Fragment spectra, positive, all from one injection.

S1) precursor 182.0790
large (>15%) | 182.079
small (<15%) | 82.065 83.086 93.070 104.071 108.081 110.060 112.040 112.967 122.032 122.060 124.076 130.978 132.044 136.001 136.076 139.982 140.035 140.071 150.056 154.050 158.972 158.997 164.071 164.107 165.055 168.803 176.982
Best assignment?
Fragments with one fitting formula: 140.071 C7H10NO2+, 136.076 C8H10NO+, 122.060 C7H8NO+, 112.040 C5H6NO2+, 110.060 C6H8NO+, 104.071 C4H10NO2+, 93.070 C7H9+, 83.086 C6H11+, 82.065 C5H8N+. Often a marker: 136.076 (tyrosine immonium); isomers are possible. RT = 2.6 min

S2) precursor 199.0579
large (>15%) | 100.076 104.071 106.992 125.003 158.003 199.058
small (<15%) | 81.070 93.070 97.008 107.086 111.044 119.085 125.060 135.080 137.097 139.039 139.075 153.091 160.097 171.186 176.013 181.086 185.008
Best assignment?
No annotation. RT = 2.9 min

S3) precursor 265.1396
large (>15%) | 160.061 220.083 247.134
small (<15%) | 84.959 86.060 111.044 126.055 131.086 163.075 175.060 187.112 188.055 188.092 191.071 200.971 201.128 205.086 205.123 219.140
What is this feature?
Fragments with one fitting formula: 160.061 C6H10NO4+, 86.060 C4H8NO+. RT = 1.1 min

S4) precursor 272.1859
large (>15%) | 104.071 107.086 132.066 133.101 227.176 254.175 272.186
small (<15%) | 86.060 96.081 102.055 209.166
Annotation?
Fragments with one fitting formula: 132.066 C5H10NO3+, 107.086 C8H11+, 104.071 C4H10NO2+, 102.055 C4H8NO2+. RT = 2.4 min

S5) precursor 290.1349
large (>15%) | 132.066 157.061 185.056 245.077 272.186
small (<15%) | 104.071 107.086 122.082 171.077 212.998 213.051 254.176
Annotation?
Fragments with one fitting formula: 171.077 C7H11N2O3+, 157.061 C6H9N2O3+, 132.066 C5H10NO3+, 122.082 C4H12NO3+, 107.086 C8H11+, 104.071 C4H10NO2+. RT = 1.1 min

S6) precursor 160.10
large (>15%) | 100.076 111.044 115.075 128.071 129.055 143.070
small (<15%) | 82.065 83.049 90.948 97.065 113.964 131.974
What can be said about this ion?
Unassigned. RT = 2.6 min

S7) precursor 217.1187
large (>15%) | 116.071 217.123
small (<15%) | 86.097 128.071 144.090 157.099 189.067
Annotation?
Fragments with one fitting formula: 128.071 C6H10NO2+, 116.071 C5H10NO2+, 86.097 C5H12N+. RT = 2.3 min

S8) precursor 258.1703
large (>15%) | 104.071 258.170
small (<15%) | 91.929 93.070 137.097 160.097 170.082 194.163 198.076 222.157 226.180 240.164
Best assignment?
Fragments with one fitting formula: 170.082 C8H12NO3+, 104.071 C4H10NO2+, 93.070 C7H9+. RT = 3.0 min

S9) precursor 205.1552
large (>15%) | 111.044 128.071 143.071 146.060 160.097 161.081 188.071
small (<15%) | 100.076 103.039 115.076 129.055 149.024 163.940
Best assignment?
Fragments with one fitting formula: 160.097 C7H14NO3+, 115.076 C6H11O2+, 103.039 C4H7O3+, 100.076 C5H10NO+. RT = 2.6 min

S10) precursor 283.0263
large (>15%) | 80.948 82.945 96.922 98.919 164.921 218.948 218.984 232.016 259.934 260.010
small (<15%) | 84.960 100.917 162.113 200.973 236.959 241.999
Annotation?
Likely inorganic or metal-containing ion. RT = 0.6 min

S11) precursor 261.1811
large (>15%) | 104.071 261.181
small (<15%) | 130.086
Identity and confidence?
Fragments with one fitting formula: 104.071 C4H10NO2+. RT = 2.3 min

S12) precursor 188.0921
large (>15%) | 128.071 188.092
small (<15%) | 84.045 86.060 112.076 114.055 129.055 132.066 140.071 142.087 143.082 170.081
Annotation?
Fragments with one fitting formula: 170.081 C8H12NO3+, 143.082 C6H11N2O2+, 132.066 C5H10NO3+, 128.071 C6H10NO2+, 114.055 C5H8NO2+, 86.060 C4H8NO+, 84.045 C4H6NO+. Often a marker: 84.045 (glutamate or glutamine fragment); isomers are possible. RT = 0.9 min

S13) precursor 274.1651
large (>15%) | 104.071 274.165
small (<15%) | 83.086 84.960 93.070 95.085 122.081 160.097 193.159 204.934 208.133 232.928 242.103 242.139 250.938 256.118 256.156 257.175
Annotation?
Fragments with one fitting formula: 122.081 C4H12NO3+, 104.071 C4H10NO2+, 95.085 C7H11+. RT = 2.5 min

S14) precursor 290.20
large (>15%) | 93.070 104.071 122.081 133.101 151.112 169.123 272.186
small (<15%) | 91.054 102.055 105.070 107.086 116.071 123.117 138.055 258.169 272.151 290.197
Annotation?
Fragments with one fitting formula: 123.117 C9H15+. RT = 2.6 min

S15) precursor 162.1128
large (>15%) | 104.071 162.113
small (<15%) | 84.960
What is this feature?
Fragments with one fitting formula: 104.071 C4H10NO2+. RT = 0.9 min

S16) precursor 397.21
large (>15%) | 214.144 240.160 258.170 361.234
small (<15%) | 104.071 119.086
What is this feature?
Fragments with one fitting formula: 104.071 C4H10NO2+. RT = 3.0 min

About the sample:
Source given for the study: environmental samples
MS platform: Q Exactive
Setting: coral reef, Moorea
Extract: solid-phase extraction (PPL)
Material: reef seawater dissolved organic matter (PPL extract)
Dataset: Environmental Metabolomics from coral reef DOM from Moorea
